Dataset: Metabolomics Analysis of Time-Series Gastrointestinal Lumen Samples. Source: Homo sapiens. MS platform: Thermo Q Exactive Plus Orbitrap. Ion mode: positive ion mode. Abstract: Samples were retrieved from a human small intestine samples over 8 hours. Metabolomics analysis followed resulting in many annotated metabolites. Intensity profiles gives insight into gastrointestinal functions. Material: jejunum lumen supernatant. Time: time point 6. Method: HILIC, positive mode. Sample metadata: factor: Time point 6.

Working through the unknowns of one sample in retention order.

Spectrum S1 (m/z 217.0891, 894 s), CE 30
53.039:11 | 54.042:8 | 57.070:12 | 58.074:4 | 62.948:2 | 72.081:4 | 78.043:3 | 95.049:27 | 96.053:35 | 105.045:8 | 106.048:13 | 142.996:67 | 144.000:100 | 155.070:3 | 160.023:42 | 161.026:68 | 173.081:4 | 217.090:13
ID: Probably not a sample metabolite as such: magnesium adduct ion, MgC4H16N3O4Na+. Confidence 0.55.

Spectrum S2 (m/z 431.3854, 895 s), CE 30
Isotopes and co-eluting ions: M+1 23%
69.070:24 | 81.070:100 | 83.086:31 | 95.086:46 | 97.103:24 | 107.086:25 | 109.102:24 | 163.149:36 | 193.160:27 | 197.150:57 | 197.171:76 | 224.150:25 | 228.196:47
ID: By mass alone: 163.149 C12H19+, 109.102 C8H13+, 107.086 C8H11+, 95.086 C7H11+, 83.086 C6H11+, 81.070 C6H9+, 69.070 C5H9+.

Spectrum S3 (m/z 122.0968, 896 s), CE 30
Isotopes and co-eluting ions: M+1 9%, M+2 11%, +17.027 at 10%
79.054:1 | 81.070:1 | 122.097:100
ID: The ion is C8H12N+. A better scan would help confirm this. Confidence 0.98.
Peaks:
  79.054 = C6H7+ (C2H5N lost)
  81.070 = C6H9+ (C2H3N lost)
  122.097 = precursor

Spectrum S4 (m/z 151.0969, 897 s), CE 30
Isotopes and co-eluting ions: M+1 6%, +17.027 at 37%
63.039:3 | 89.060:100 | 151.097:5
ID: Likely Triethylene glycol, OCCOCCOCCO (C6H14O4, [M+H]+). Likely class: Organooxygen compounds. A better scan would help confirm this. Confidence 0.74.
Peaks:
  89.060 = C4H9O2+ from *CCOCCO
  151.097 = precursor
Structure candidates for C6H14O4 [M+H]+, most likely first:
  Triethylene glycol, OCCOCCOCCO (74%)
  none of these (26%)

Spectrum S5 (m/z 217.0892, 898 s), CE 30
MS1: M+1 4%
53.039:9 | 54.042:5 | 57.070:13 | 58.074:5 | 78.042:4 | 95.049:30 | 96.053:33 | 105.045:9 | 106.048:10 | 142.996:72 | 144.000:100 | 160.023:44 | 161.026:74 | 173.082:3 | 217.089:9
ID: Probably not a sample metabolite as such: magnesium adduct ion, MgC4H16N3O4Na+. Confidence 0.55.

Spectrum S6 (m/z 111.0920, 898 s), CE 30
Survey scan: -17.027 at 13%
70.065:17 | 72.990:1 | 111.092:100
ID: The ion is C6H11N2+. A better scan would help confirm this. Confidence 0.97.
Peaks:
  70.065 = C4H8N+ (C2H3N lost)
  111.092 = precursor

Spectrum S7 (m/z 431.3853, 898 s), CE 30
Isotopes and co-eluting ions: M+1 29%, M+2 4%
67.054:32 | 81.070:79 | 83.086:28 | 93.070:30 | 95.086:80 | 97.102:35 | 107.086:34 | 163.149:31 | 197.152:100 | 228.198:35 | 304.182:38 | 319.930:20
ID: By mass alone: 163.149 C12H19+, 107.086 C8H11+, 97.102 C7H13+, 95.086 C7H11+, 93.070 C7H9+, 83.086 C6H11+, 81.070 C6H9+, 67.054 C5H7+.

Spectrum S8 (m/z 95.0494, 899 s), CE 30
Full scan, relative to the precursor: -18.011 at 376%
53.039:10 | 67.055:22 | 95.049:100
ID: Likely formula C6H6O ([M+H]+, ion C6H7O+). Confidence 0.86.
Peaks:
  53.039 = C4H5+ (C2H2O lost)
  67.055 = C5H7+ (CO lost)
  95.049 = precursor
Structure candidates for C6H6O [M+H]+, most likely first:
  Phenol, Oc1ccccc1 (41%)
  bicyclo[2.2.0]hex-5-en-2-one, O=C1CC2C=CC12 (4%)
  none of these (55%)

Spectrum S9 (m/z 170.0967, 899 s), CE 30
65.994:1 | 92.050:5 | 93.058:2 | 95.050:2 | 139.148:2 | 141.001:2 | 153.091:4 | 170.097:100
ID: The ion is C12H12N+.
